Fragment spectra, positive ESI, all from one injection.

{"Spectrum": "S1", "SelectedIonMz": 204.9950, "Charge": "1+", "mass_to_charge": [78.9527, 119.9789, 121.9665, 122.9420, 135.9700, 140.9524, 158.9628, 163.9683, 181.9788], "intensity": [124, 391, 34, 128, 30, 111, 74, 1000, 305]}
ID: Reads as inorganic or metal-containing ion. Observed at 15 s.

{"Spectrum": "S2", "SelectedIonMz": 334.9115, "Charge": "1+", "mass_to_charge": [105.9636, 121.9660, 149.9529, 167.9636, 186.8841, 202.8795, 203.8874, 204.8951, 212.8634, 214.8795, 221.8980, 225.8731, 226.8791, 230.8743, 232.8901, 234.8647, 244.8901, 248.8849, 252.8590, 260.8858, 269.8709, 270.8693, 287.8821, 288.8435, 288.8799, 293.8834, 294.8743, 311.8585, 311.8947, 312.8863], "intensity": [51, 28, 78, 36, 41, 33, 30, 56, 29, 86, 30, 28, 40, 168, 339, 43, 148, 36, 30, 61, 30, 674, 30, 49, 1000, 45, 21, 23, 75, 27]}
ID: Reads as inorganic or metal-containing ion. Observed at 19 s.

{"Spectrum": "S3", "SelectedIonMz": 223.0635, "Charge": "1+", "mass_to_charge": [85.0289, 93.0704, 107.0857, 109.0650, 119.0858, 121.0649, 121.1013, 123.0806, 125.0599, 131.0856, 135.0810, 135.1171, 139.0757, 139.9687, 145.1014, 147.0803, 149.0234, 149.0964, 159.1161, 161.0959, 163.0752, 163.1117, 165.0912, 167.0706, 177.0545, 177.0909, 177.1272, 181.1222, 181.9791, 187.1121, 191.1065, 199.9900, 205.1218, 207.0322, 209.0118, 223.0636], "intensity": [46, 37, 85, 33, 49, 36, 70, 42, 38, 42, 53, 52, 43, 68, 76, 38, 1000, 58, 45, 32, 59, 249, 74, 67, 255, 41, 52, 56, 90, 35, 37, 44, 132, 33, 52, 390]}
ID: Small ions: 135.0810 C9H11O+, 107.0857 C8H11+. No formula scored well. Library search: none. Observed at 31 s.

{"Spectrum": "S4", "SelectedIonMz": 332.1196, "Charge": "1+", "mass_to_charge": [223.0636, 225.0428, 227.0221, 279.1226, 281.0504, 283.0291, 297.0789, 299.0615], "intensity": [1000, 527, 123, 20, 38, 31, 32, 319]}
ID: Reads as siloxane background ion. Observed at 37 s.

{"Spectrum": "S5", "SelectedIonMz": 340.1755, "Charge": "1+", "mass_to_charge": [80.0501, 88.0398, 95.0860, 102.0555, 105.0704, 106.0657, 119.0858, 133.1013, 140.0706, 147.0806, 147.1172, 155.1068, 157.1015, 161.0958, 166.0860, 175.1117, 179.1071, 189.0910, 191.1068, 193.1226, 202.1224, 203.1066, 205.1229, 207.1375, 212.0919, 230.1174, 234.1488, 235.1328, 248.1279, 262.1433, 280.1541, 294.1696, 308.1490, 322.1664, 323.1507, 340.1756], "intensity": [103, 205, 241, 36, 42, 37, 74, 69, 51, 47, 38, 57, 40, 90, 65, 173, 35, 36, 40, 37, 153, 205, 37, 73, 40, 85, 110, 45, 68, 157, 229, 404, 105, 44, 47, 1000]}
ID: Likely formula C17H25NO6 ([M+H]+, ion C17H26NO6+). Likely class: Carboxylic acids and derivatives. Observed at 40 s.
Fragment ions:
- 80.0501 C5H6N+
- 88.0398 C3H6NO2+
- 95.0860 C7H11+
- 102.0555 C4H8NO2+
- 105.0704 C8H9+
- 106.0657 C7H8N+
- 119.0858 C9H11+
- 140.0706 C7H10NO2+
- 147.0806 C10H11O+ loss of C7H15NO5
- 147.1172 C11H15+ loss of C6H11NO6
- 155.1068 C9H15O2+ loss of C8H11NO4
- 157.1015 C12H13+ loss of C5H13NO6
- 161.0958 C11H13O+ loss of C6H13NO5
- 166.0860 C9H12NO2+ loss of C8H14O4
- 175.1117 C12H15O+ loss of C5H11NO5
- 179.1071 C11H15O2+ loss of C6H11NO4
- 189.0910 C12H13O2+ loss of C5H13NO4
- 191.1068 C12H15O2+ loss of C5H11NO4
- 193.1226 C12H17O2+ loss of C5H9NO4
- 202.1224 C13H16NO+ loss of C4H10O5
- 203.1066 C13H15O2+ loss of C4H11NO4
- 205.1229 C13H17O2+ loss of C4H9NO4
- 212.0919 C10H14NO4+ loss of C7H12O2
- 230.1174 C14H16NO2+ loss of C3H10O4
- 234.1488 C14H20NO2+ loss of C3H6O4
- 235.1328 C14H19O3+ loss of C3H7NO3
- 322.1664 C17H24NO5+ loss of H2O
- 323.1507 C17H23O6+ loss of NH3
- 340.1756 C17H26NO6+ precursor

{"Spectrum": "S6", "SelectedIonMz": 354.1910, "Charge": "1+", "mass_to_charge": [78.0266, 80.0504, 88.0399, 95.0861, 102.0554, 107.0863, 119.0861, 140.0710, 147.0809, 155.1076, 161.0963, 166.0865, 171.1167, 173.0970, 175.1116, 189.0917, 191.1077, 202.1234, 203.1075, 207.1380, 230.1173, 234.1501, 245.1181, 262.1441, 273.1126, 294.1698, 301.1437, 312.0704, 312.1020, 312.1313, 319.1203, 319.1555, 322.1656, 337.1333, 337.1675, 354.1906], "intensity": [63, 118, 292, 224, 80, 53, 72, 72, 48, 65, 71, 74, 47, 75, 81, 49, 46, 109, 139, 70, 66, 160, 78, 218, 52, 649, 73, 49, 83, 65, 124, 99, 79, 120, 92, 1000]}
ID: Likely formula C18H27NO6 ([M+H]+, ion C18H28NO6+). Observed at 41 s.
Structure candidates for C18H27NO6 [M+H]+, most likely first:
- 0.14 COC(=O)CC1C(C(C)=CC=CC(C)C(=O)OC)CNC1C(=O)OC (in silico)
- 0.86 other
Fragment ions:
- 80.0504 C5H6N+
- 88.0399 C3H6NO2+
- 95.0861 C7H11+
- 102.0554 C4H8NO2+
- 107.0863 C8H11+
- 119.0861 C9H11+
- 140.0710 C7H10NO2+
- 147.0809 C10H11O+
- 155.1076 C9H15O2+ loss of C9H13NO4
- 161.0963 C11H13O+ loss of C7H15NO5
- 166.0865 C9H12NO2+ loss of C9H16O4
- 171.1167 C13H15+ loss of C5H13NO6
- 173.0970 C12H13O+ loss of C6H15NO5
- 175.1116 C12H15O+ loss of C6H13NO5
- 189.0917 C12H13O2+ loss of C6H15NO4
- 191.1077 C12H15O2+ loss of C6H13NO4
- 202.1234 C13H16NO+ loss of C5H12O5
- 203.1075 C13H15O2+ loss of C5H13NO4
- 207.1380 C13H19O2+ loss of C5H9NO4
- 234.1501 C14H20NO2+ loss of C4H8O4
- 245.1181 C15H17O3+ loss of C3H11NO3
- 262.1441 C15H20NO3+ loss of C3H8O3
- 273.1126 C16H17O4+ loss of C2H11NO2
- 301.1437 C18H21O4+ loss of 2 H2O + NH3
- 319.1555 C18H23O5+ loss of H2O + NH3
- 322.1656 C17H24NO5+ loss of CH4O
- 354.1906 C18H28NO6+ precursor

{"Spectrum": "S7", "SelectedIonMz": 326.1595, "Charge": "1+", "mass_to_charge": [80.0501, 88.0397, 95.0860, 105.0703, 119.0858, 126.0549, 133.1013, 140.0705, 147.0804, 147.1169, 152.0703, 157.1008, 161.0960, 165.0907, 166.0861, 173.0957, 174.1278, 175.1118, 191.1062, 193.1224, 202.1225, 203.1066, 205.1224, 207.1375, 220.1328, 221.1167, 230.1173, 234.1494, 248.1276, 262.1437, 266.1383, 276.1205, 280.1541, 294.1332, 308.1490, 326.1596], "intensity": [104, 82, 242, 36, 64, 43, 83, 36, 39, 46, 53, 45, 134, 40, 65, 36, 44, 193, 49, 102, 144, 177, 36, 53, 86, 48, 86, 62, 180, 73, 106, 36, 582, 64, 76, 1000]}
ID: Likely formula C16H23NO6 ([M+H]+, ion C16H24NO6+). Likely class: Carboxylic acids and derivatives. Observed at 41 s.
Structure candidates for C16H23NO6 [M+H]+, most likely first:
- 0.08 COC(=O)C(C)C=CC=C(C)C1CNC(C(=O)O)C1CC(=O)O (in silico)
- 0.04 CC(=CC=CC(C)(C)C(=O)O)C1CNC(C(=O)O)C1CC(=O)O
- 0.03 COC(=O)C1NCC(C(C)=CC=CC(C)C(=O)O)C1CC(=O)O (in silico)
- 0.03 COC(=O)CC1C(C(C)=CC=CC(C)C(=O)O)CNC1C(=O)O (in silico)
- 0.82 other
Fragment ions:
- 80.0501 C5H6N+
- 88.0397 C3H6NO2+
- 95.0860 C7H11+
- 105.0703 C8H9+
- 119.0858 C9H11+
- 126.0549 C6H8NO2+
- 140.0705 C7H10NO2+ loss of C9H14O4
- 147.0804 C10H11O+ loss of C6H13NO5
- 147.1169 C11H15+ loss of C5H9NO6
- 152.0703 C8H10NO2+ loss of C8H14O4
- 157.1008 C12H13+ loss of C4H11NO6
- 161.0960 C11H13O+ loss of C5H11NO5
- 165.0907 C10H13O2+ loss of C6H11NO4
- 166.0861 C9H12NO2+ loss of C7H12O4
- 173.0957 C12H13O+ loss of C4H11NO5
- 174.1278 C12H16N+ loss of C4H8O6
- 175.1118 C12H15O+ loss of C4H9NO5
- 193.1224 C12H17O2+ loss of C4H7NO4
- 202.1225 C13H16NO+ loss of C3H8O5
- 203.1066 C13H15O2+ loss of C3H9NO4
- 205.1224 C13H17O2+ loss of C3H7NO4
- 230.1173 C14H16NO2+ loss of C2H8O4
- 234.1494 C14H20NO2+ loss of C2H4O4
- 262.1437 C15H20NO3+ loss of CH2O2 + H2O
- 326.1596 C16H24NO6+ precursor

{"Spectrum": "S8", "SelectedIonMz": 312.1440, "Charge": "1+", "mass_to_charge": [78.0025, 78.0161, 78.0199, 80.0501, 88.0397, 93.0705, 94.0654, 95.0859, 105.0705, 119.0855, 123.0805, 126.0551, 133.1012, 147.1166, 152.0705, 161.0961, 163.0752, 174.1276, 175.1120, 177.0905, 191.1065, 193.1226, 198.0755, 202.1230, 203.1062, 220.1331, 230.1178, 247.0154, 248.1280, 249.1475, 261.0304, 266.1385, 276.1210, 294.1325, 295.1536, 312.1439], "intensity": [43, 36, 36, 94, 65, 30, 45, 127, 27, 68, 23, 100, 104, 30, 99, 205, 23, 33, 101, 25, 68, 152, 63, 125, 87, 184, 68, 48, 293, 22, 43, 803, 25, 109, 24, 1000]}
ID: Likely formula C15H21NO6 ([M+H]+, ion C15H22NO6+). Likely class: Carboxylic acids and derivatives. Observed at 49 s.
Structure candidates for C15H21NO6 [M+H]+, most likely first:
- 0.49 Domoic acid, CC(=CC=CC(C)C(=O)O)C1CNC(C(=O)O)C1CC(=O)O
- 0.51 other
Fragment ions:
- 80.0501 C5H6N+
- 88.0397 C3H6NO2+
- 94.0654 C6H8N+
- 95.0859 C7H11+
- 119.0855 C9H11+ loss of C6H11NO6
- 126.0551 C6H8NO2+ loss of C9H14O4
- 152.0705 C8H10NO2+ loss of C7H12O4
- 161.0961 C11H13O+ loss of C4H9NO5
- 174.1276 C12H16N+ loss of C3H6O6
- 175.1120 C12H15O+ loss of C3H7NO5
- 191.1065 C12H15O2+ loss of C3H7NO4
- 193.1226 C12H17O2+ loss of C3H5NO4
- 202.1230 C13H16NO+ loss of C2H6O5
- 220.1331 C13H18NO2+ loss of C2H4O4
- 230.1178 C14H16NO2+ loss of CH6O4
- 248.1280 C14H18NO3+ loss of CH2O2 + H2O
- 312.1439 C15H22NO6+ precursor

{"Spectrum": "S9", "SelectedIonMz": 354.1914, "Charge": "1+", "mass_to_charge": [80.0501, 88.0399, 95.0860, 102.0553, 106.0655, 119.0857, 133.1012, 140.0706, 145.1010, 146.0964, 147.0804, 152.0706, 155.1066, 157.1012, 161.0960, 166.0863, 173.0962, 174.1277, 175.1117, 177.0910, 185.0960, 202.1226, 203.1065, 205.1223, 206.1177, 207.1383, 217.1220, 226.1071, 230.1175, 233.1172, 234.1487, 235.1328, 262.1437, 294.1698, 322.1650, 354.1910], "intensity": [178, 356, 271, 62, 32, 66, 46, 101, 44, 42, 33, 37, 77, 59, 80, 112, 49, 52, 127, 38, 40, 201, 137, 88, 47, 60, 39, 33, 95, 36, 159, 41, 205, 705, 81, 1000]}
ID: Likely formula C18H27NO6 ([M+H]+, ion C18H28NO6+). Observed at 56 s.
Structure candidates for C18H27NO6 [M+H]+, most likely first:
- 0.14 COC(=O)CC1C(C(C)=CC=CC(C)C(=O)OC)CNC1C(=O)OC (in silico)
- 0.86 other
Fragment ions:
- 80.0501 C5H6N+
- 88.0399 C3H6NO2+
- 95.0860 C7H11+
- 102.0553 C4H8NO2+
- 106.0655 C7H8N+
- 119.0857 C9H11+
- 140.0706 C7H10NO2+
- 146.0964 C10H12N+
- 147.0804 C10H11O+
- 152.0706 C8H10NO2+
- 155.1066 C9H15O2+ loss of C9H13NO4
- 157.1012 C12H13+ loss of C6H15NO6
- 161.0960 C11H13O+ loss of C7H15NO5
- 166.0863 C9H12NO2+ loss of C9H16O4
- 173.0962 C12H13O+ loss of C6H15NO5
- 174.1277 C12H16N+ loss of C6H12O6
- 175.1117 C12H15O+ loss of C6H13NO5
- 177.0910 C11H13O2+ loss of C7H15NO4
- 185.0960 C13H13O+ loss of C5H15NO5
- 202.1226 C13H16NO+ loss of C5H12O5
- 203.1065 C13H15O2+ loss of C5H13NO4
- 205.1223 C13H17O2+ loss of C5H11NO4
- 206.1177 C12H16NO2+ loss of C6H12O4
- 207.1383 C13H19O2+ loss of C5H9NO4
- 217.1220 C14H17O2+ loss of C4H11NO4
- 226.1071 C11H16NO4+ loss of C7H12O2
- 233.1172 C14H17O3+ loss of C4H11NO3
- 234.1487 C14H20NO2+ loss of C4H8O4
- 235.1328 C14H19O3+ loss of C4H9NO3
- 262.1437 C15H20NO3+ loss of C3H8O3
- 322.1650 C17H24NO5+ loss of CH4O
- 354.1910 C18H28NO6+ precursor

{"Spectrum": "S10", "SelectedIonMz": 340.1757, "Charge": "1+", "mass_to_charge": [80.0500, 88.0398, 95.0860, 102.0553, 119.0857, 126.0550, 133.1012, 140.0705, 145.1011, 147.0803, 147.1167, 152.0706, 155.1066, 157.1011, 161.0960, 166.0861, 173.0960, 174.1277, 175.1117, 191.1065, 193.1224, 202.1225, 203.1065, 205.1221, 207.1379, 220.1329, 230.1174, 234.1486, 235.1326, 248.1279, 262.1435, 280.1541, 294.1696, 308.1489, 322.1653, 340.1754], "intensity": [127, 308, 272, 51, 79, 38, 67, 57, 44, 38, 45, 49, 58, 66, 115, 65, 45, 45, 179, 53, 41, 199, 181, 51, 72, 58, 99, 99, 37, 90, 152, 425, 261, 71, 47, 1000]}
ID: Likely formula C17H25NO6 ([M+H]+, ion C17H26NO6+). Likely class: Carboxylic acids and derivatives. Observed at 56 s.
Fragment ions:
- 80.0500 C5H6N+
- 88.0398 C3H6NO2+
- 95.0860 C7H11+
- 102.0553 C4H8NO2+
- 119.0857 C9H11+
- 126.0550 C6H8NO2+
- 140.0705 C7H10NO2+
- 147.0803 C10H11O+ loss of C7H15NO5
- 147.1167 C11H15+ loss of C6H11NO6
- 152.0706 C8H10NO2+ loss of C9H16O4
- 155.1066 C9H15O2+ loss of C8H11NO4
- 157.1011 C12H13+ loss of C5H13NO6
- 161.0960 C11H13O+ loss of C6H13NO5
- 166.0861 C9H12NO2+ loss of C8H14O4
- 173.0960 C12H13O+ loss of C5H13NO5
- 174.1277 C12H16N+ loss of C5H10O6
- 175.1117 C12H15O+ loss of C5H11NO5
- 191.1065 C12H15O2+ loss of C5H11NO4
- 193.1224 C12H17O2+ loss of C5H9NO4
- 202.1225 C13H16NO+ loss of C4H10O5
- 203.1065 C13H15O2+ loss of C4H11NO4
- 205.1221 C13H17O2+ loss of C4H9NO4
- 207.1379 C13H19O2+ loss of C4H7NO4
- 220.1329 C13H18NO2+ loss of C4H8O4
- 230.1174 C14H16NO2+ loss of C3H10O4
- 234.1486 C14H20NO2+ loss of C3H6O4
- 322.1653 C17H24NO5+ loss of H2O
- 340.1754 C17H26NO6+ precursor

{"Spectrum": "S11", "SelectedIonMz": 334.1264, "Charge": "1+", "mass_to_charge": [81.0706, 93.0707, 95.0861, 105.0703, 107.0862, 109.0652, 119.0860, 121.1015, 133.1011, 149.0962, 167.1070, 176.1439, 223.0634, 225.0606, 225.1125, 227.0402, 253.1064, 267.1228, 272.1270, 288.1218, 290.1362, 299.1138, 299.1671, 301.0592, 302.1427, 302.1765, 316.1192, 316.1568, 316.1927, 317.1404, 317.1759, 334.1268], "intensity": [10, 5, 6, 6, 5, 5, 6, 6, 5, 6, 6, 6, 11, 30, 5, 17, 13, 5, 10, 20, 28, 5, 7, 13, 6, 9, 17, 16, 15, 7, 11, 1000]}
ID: Likely formula C15H21NO6 ([M+Na]+, ion C15H21NNaO6+). Observed at 57 s.
Structure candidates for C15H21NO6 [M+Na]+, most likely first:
- 0.28 Domoic acid, CC(=CC=CC(C)C(=O)O)C1CNC(C(=O)O)C1CC(=O)O
- 0.72 other
Fragment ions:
- 81.0706 C6H9+
- 93.0707 C7H9+
- 95.0861 C7H11+
- 105.0703 C8H9+
- 107.0862 C8H11+
- 109.0652 C7H9O+
- 119.0860 C9H11+
- 149.0962 C10H13O+ loss of C5H8NNaO5
- 167.1070 C10H15O2+ loss of C5H6NNaO4
- 176.1439 C12H18N+ loss of C3H3NaO6
- 225.1125 C12H17O4+ loss of C3H4NNaO2
- 253.1064 C11H18NaO5+ loss of C4H3NO
- 267.1228 C14H19O5+ loss of CH2NNaO
- 272.1270 C14H19NNaO3+ loss of CH2O3
- 288.1218 C14H19NNaO4+ loss of CH2O2
- 290.1362 C14H21NNaO4+ loss of CO2
- 334.1268 C15H21NNaO6+ precursor

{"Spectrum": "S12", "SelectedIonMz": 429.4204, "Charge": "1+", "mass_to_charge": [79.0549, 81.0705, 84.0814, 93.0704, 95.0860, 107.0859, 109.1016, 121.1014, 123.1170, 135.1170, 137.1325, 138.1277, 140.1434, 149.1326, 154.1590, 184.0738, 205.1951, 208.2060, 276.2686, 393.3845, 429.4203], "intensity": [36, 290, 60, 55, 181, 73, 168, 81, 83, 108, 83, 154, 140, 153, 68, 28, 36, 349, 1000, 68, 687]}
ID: [M+H]+ of C29H52N2; a weak lead is CC(C)=CCNCCCCN(CC=C(C)C)CC1C(C)=CCC2C(C)(C)CCCC12C or something close to it. Observed at 58 s.
Structure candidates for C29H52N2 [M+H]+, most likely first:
- 0.19 CC(C)=CCNCCCCN(CC=C(C)C)CC1C(C)=CCC2C(C)(C)CCCC12C
- 0.10 CC(C)=CCCC(C)=CCCC(C)=CCNCCCCNCC=C(C)CCC=C(C)C (in silico)
- 0.71 other
Fragment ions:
- 81.0705 C6H9+
- 84.0814 C5H10N+
- 93.0704 C7H9+
- 95.0860 C7H11+
- 107.0859 C8H11+
- 109.1016 C8H13+
- 123.1170 C9H15+
- 135.1170 C10H15+
- 137.1325 C10H17+
- 138.1277 C9H16N+
- 140.1434 C9H18N+
- 149.1326 C11H17+
- 154.1590 C10H20N+
- 208.2060 C14H26N+
- 276.2686 C19H34N+ loss of C10H19N
- 429.4203 C29H53N2+ precursor

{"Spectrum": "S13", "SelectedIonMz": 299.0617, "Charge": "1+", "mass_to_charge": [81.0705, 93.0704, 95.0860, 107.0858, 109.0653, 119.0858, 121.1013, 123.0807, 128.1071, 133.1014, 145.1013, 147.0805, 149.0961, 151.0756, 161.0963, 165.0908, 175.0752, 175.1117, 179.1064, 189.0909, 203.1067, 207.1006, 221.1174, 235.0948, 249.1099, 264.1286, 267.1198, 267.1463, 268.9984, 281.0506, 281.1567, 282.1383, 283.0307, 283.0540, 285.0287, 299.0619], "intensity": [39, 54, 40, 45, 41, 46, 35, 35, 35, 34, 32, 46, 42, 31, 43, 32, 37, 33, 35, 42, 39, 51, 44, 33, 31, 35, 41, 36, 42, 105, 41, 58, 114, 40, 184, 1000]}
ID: Small ions: 95.0860 C7H11+, 93.0704 C7H9+, 81.0705 C6H9+. No formula scored well. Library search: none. Observed at 60 s.

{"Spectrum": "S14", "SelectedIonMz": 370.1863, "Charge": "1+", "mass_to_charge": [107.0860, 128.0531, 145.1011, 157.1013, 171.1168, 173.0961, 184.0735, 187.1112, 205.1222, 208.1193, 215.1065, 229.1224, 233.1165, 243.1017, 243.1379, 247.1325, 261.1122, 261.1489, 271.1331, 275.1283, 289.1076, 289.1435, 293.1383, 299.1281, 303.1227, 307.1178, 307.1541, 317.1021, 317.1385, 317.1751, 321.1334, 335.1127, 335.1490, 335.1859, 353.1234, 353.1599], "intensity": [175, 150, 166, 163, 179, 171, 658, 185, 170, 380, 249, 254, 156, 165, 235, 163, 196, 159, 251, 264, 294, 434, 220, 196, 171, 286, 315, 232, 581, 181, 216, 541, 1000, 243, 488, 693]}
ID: Formula candidates: C18H28NO7+ (score 0.78, explains 76%). If C18H28NO7+: fragment formulas: 353.1599 C18H25O7+, 335.1490 C18H23O6+, 321.1334 C17H21O6+, 317.1385 C18H21O5+, 307.1541 C17H23O5+, 307.1178 C16H19O6+, 303.1227 C17H19O5+, 299.1281 C18H19O4+, 293.1383 C16H21O5+, 289.1435 C17H21O4+, 289.1076 C16H17O5+, 275.1283 C16H19O4+, 271.1331 C17H19O3+, 261.1489 C16H21O3+, 261.1122 C15H17O4+, 243.1379 C16H19O2+, 243.1017 C15H15O3+, 229.1224 C15H17O2+, 208.1193 C8H18NO5+, 205.1222 C13H17O2+, 173.0961 C12H13O+, 171.1168 C13H15+, 157.1013 C12H13+, 107.0860 C8H11+. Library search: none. Observed at 61 s.

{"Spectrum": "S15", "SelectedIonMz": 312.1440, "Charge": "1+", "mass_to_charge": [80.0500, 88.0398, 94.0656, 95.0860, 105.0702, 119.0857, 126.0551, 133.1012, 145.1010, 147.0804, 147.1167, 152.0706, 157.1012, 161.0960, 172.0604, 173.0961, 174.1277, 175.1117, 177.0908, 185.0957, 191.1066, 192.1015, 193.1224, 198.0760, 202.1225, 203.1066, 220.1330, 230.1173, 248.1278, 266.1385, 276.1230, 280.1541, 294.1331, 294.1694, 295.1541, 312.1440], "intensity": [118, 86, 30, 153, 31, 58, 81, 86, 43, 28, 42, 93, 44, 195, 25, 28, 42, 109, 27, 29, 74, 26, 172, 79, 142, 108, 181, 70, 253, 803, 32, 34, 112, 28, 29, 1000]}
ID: [M+H]+ of C15H21NO6; best candidate, uncertain: Domoic acid, CC(=CC=CC(C)C(=O)O)C1CNC(C(=O)O)C1CC(=O)O. Likely class: Carboxylic acids and derivatives. Observed at 61 s.
Structure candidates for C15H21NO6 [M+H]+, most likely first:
- 0.50 Domoic acid, CC(=CC=CC(C)C(=O)O)C1CNC(C(=O)O)C1CC(=O)O
- 0.50 other
Fragment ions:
- 80.0500 C5H6N+
- 88.0398 C3H6NO2+
- 95.0860 C7H11+
- 119.0857 C9H11+ loss of C6H11NO6
- 126.0551 C6H8NO2+ loss of C9H14O4
- 147.1167 C11H15+ loss of C4H7NO6
- 152.0706 C8H10NO2+ loss of C7H12O4
- 157.1012 C12H13+ loss of C3H9NO6
- 161.0960 C11H13O+ loss of C4H9NO5
- 174.1277 C12H16N+ loss of C3H6O6
- 175.1117 C12H15O+ loss of C3H7NO5
- 191.1066 C12H15O2+ loss of C3H7NO4
- 193.1224 C12H17O2+ loss of C3H5NO4
- 198.0760 C9H12NO4+ loss of C6H10O2
- 202.1225 C13H16NO+ loss of C2H6O5
- 203.1066 C13H15O2+ loss of C2H7NO4
- 220.1330 C13H18NO2+ loss of C2H4O4
- 312.1440 C15H22NO6+ precursor

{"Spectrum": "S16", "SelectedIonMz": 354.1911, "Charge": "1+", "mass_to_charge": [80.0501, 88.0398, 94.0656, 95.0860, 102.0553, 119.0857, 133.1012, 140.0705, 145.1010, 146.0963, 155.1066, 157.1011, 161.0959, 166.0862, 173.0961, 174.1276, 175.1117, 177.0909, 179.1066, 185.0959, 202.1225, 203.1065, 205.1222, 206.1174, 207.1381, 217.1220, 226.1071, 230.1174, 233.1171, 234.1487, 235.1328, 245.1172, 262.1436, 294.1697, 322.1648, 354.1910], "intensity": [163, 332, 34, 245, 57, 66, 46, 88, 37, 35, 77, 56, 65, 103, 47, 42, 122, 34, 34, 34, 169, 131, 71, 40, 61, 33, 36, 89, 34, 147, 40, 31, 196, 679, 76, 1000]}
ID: Likely formula C18H27NO6 ([M+H]+, ion C18H28NO6+). Observed at 61 s.
Structure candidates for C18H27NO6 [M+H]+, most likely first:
- 0.14 COC(=O)CC1C(C(C)=CC=CC(C)C(=O)OC)CNC1C(=O)OC (in silico)
- 0.86 other
Fragment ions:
- 80.0501 C5H6N+
- 88.0398 C3H6NO2+
- 94.0656 C6H8N+
- 95.0860 C7H11+
- 102.0553 C4H8NO2+
- 119.0857 C9H11+
- 140.0705 C7H10NO2+
- 146.0963 C10H12N+
- 155.1066 C9H15O2+ loss of C9H13NO4
- 157.1011 C12H13+ loss of C6H15NO6
- 161.0959 C11H13O+ loss of C7H15NO5
- 166.0862 C9H12NO2+ loss of C9H16O4
- 173.0961 C12H13O+ loss of C6H15NO5
- 174.1276 C12H16N+ loss of C6H12O6
- 175.1117 C12H15O+ loss of C6H13NO5
- 177.0909 C11H13O2+ loss of C7H15NO4
- 179.1066 C11H15O2+ loss of C7H13NO4
- 185.0959 C13H13O+ loss of C5H15NO5
- 202.1225 C13H16NO+ loss of C5H12O5
- 203.1065 C13H15O2+ loss of C5H13NO4
- 205.1222 C13H17O2+ loss of C5H11NO4
- 206.1174 C12H16NO2+ loss of C6H12O4
- 207.1381 C13H19O2+ loss of C5H9NO4
- 233.1171 C14H17O3+ loss of C4H11NO3
- 234.1487 C14H20NO2+ loss of C4H8O4
- 235.1328 C14H19O3+ loss of C4H9NO3
- 245.1172 C15H17O3+ loss of C3H11NO3
- 322.1648 C17H24NO5+ loss of CH4O
- 354.1910 C18H28NO6+ precursor

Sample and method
Source given for the study: environmental samples
Mass spectrometer: Q Exactive
Preparation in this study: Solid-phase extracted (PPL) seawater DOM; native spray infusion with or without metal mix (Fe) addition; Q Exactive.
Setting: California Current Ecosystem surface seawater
Treatment: metal mix added
Material: surface seawater DOM (PPL extract)
Method: native electrospray, Q Exactive
Study: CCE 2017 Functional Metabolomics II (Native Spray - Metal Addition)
Tags: DOM, Native ESI, Functional Metabolomics
Accession: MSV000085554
